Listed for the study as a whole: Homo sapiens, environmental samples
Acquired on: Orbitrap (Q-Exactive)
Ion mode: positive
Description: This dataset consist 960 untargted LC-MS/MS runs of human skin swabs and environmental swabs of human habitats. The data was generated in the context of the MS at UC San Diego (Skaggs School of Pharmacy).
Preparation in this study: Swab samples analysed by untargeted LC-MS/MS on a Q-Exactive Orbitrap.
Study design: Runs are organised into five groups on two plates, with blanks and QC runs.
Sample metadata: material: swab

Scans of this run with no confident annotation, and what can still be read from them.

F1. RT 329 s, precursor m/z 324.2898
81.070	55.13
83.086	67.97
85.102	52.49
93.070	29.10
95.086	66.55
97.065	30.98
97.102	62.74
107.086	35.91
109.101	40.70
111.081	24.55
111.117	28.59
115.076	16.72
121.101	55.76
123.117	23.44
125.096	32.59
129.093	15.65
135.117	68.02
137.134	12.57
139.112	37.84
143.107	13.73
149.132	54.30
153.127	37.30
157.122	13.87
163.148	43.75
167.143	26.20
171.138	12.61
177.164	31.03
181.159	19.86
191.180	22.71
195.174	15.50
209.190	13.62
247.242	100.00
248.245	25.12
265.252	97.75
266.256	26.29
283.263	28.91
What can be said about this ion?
The ion is C20H38NO2+.
Peaks: m/z 81.070 C6H9+; m/z 83.086 C6H11+; m/z 85.102 C6H13+; m/z 93.070 C7H9+; m/z 95.086 C7H11+; m/z 97.065 C6H9O+; m/z 97.102 C7H13+; m/z 107.086 C8H11+; m/z 109.101 C8H13+; m/z 111.081 C7H11O+; m/z 111.117 C8H15+; m/z 115.076 C6H11O2+; m/z 121.101 C9H13+; m/z 123.117 C9H15+; m/z 125.096 C8H13O+; m/z 135.117 C10H15+; m/z 139.112 C9H15O+; m/z 143.107 C8H15O2+; m/z 149.132 C11H17+; m/z 153.127 C10H17O+; m/z 157.122 C9H17O2+; m/z 163.148 C12H19+; m/z 167.143 C11H19O+; m/z 171.138 C10H19O2+; m/z 177.164 C13H21+; m/z 181.159 C12H21O+; m/z 191.180 C14H23+; m/z 195.174 C13H23O+; m/z 209.190 C14H25O+

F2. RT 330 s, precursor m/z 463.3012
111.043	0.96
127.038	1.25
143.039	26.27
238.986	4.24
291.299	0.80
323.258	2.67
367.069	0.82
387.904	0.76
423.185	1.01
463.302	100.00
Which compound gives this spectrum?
Tentative composition C25H44NaO6+. Another ion of the same compound would help confirm this.

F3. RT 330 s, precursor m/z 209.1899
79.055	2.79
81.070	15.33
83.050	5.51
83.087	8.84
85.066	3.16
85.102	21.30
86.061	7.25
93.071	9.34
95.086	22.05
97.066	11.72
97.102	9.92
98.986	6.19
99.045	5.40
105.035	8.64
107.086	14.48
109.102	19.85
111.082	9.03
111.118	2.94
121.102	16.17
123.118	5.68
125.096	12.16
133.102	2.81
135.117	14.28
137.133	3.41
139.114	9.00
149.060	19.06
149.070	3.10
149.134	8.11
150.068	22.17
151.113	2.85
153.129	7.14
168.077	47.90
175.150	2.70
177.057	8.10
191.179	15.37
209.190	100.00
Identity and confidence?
The ion is C14H25O+.

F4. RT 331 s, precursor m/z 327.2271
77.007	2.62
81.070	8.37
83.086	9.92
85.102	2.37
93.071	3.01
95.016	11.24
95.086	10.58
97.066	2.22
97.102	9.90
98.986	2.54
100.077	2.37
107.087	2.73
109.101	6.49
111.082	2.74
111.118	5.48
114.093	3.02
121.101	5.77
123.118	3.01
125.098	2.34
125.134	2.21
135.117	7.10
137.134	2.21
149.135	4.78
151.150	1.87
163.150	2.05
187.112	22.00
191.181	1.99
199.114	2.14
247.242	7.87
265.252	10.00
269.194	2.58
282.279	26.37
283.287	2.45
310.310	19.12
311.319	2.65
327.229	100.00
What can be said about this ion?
Small ions: 135.117 C10H15+, 121.101 C9H13+, 109.101 C8H13+, 97.102 C7H13+, 95.086 C7H11+, 83.086 C6H11+, 81.070 C6H9+. No confident formula. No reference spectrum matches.

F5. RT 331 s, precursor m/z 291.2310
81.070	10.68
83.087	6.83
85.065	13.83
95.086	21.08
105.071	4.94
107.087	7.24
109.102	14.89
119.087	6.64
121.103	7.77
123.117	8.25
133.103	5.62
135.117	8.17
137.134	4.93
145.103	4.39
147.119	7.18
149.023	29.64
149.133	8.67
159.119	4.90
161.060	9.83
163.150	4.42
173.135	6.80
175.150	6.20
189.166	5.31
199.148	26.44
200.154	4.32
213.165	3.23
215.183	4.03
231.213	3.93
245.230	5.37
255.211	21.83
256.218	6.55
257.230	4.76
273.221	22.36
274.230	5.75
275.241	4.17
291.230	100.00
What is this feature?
Neutral losses: H2O to 273.221, 2 H2O to 255.211. Small ions: 149.133 C11H17+, 135.117 C10H15+, 123.117 C9H15+, 109.102 C8H13+, 95.086 C7H11+, 85.065 C5H9O+, 81.070 C6H9+. No confident formula. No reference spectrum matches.

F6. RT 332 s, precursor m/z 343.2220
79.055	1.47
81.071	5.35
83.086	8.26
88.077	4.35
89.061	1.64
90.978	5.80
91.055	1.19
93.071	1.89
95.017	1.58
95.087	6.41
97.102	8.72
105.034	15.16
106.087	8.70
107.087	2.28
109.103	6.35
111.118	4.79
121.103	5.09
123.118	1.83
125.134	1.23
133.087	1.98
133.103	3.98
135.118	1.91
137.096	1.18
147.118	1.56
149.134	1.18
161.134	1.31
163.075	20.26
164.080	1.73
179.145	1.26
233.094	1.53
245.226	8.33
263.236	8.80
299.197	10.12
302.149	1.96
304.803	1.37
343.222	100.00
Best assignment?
Small ions: 137.096 C9H13O+, 106.087 C4H12NO2+, 97.102 C7H13+, 83.086 C6H11+, 79.055 C6H7+. Candidate ion formulas, none certain: C17H31N2O5+, score 0.09. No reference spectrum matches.

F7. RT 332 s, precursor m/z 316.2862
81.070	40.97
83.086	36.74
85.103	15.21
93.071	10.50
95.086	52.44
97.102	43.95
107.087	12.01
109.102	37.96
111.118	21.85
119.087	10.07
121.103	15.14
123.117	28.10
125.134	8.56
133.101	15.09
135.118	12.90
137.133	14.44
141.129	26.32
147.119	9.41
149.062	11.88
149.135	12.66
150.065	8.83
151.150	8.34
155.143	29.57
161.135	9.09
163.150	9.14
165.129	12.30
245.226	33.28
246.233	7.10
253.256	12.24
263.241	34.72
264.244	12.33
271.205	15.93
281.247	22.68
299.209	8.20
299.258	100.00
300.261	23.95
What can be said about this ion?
Small ions: 109.102 C8H13+, 97.102 C7H13+, 95.086 C7H11+, 83.086 C6H11+, 81.070 C6H9+. No confident formula. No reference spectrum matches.

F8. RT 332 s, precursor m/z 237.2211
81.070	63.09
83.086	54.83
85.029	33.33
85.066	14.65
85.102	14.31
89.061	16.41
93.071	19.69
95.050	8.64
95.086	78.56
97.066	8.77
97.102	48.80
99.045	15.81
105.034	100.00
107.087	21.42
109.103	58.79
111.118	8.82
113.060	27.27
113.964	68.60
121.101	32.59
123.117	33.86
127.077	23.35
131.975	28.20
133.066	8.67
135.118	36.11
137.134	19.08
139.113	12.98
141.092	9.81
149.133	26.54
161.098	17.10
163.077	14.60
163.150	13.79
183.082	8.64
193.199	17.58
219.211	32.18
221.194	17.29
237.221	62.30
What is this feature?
The ion is C16H29O+.

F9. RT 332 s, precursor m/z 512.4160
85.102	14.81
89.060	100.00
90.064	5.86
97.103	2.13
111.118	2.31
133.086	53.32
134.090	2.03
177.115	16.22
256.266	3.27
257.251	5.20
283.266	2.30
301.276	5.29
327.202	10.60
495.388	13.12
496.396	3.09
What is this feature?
[M+NH4]+ of C26H54O8; a weak lead is Dodecylheptaglycol, CCCCCCCCCCCCOCCOCCOCCOCCOCCOCCOCCO or something close to it.
Peaks: m/z 85.102 C6H13+; m/z 89.060 C4H9O2+; m/z 133.086 C6H13O3+; m/z 177.115 C11H15NO+•; m/z 327.202 C14H31O8+
Structure candidates for C26H54O8 [M+NH4]+, most likely first: Dodecylheptaglycol, CCCCCCCCCCCCOCCOCCOCCOCCOCCOCCOCCO: 70%; something else: 30%

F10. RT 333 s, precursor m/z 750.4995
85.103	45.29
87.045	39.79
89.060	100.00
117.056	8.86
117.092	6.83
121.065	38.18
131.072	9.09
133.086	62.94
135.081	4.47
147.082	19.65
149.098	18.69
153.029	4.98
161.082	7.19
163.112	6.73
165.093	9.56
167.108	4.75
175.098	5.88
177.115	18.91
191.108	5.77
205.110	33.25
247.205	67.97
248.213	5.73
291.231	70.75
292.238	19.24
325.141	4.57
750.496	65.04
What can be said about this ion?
Small ions: 161.082 C8H9N4+, 133.086 C6H13O3+, 121.065 C8H9O+, 89.060 C4H9O2+, 87.045 C4H7O2+. Often a marker: 133.086 (polyethylene glycol unit), 89.060 (polyethylene glycol unit); isomers are possible. No confident formula. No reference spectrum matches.

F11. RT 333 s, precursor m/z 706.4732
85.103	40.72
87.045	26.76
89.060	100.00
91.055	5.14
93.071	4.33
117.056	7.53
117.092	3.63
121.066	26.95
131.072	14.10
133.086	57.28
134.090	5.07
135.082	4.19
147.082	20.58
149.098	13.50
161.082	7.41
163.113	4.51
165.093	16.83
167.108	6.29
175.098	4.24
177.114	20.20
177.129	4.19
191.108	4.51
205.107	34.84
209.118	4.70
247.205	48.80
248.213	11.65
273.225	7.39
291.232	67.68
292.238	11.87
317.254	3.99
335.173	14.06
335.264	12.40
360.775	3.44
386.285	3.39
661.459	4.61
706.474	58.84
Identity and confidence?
Tentative composition C36H68NO12+. A better scan would help confirm this.

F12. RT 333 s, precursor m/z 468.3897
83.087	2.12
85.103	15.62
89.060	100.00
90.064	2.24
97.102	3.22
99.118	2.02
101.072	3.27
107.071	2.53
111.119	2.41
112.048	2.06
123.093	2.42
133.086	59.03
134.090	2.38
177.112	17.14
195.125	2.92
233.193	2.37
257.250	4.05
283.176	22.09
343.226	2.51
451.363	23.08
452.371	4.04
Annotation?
C24H54NO7+; most likely C24H50O7 as [M+NH4]+. No structure assigned.
Peaks: m/z 283.176 C12H27O7+
Structure candidates for C24H50O7 [M+NH4]+, most likely first: Hexaethylene glycol monododecyl ether, CCCCCCCCCCCCOCCOCCOCCOCCOCCOCCO: 38%; CCCCCCCCCCC(C)OCCOCCOCCOCCOCCOCCO (in silico): 5%; something else: 57%

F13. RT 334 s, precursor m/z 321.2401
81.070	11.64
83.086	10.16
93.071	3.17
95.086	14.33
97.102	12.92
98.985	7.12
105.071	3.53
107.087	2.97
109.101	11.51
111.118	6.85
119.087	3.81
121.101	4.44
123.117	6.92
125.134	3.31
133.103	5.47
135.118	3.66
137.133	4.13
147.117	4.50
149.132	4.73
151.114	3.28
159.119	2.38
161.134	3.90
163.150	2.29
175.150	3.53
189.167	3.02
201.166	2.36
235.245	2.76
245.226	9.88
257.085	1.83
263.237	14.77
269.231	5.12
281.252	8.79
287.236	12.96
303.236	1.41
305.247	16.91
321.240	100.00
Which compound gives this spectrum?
C18H34NaO3+; most likely C18H34O3 as [M+Na]+. No structure assigned.

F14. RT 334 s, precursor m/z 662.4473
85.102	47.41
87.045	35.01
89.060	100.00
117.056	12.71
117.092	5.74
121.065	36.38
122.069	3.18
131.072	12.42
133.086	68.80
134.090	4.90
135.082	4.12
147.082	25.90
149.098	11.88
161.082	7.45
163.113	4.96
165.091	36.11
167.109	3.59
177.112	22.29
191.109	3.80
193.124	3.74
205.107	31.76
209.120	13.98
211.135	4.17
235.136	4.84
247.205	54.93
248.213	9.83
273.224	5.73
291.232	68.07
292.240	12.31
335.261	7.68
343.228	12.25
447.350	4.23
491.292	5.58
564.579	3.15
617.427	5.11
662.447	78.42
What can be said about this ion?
Tentatively CCCCCCCCCc1ccc(OCCOCCOCCOCCOCCOCCOCCOCCOCCC(=O)O)cc1 (C34H60O11, [M+NH4]+).
Peaks: m/z 85.102 C6H13+; m/z 89.060 C4H9O2+; m/z 117.092 C6H13O2+; m/z 121.065 C8H9O+; m/z 133.086 C6H13O3+; m/z 135.082 C9H11O+; m/z 161.082 C7H13O4+; m/z 163.113 C11H15O+; m/z 165.091 C10H13O2+; m/z 177.112 C8H17O4+; m/z 205.107 C9H17O5+; m/z 209.120 C15H15N+•; m/z 211.135 C12H19O3+; m/z 292.240 C19H32O2+•; m/z 343.228 C22H31O3+; m/z 617.427 C33H61O10+ loss of CH3NO; m/z 662.447 precursor
Structure candidates for C34H60O11 [M+NH4]+, most likely first: CCCCCCCCCc1ccc(OCCOCCOCCOCCOCCOCCOCCOCCOCCC(=O)O)cc1: 56%; CCCCCCCCCc1ccc(OCCOCCOCCOCCOCCOCCOCCOCCOCC(=O)OC)cc1: 5%; CCCCCCCCc1ccc(OCCOCCOCCOCCOCCOCCOCCOCCOCCOCC=O)cc1: 3%; something else: 36%

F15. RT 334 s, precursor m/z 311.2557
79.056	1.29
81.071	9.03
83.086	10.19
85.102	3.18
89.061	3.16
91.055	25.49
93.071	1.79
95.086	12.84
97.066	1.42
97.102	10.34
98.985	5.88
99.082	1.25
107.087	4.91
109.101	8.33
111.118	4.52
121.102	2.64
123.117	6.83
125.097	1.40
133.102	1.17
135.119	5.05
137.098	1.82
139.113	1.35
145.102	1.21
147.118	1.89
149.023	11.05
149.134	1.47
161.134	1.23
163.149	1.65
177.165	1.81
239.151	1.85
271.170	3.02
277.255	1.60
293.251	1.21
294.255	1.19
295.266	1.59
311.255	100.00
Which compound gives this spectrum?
Tentative composition C17H36NaO3+.
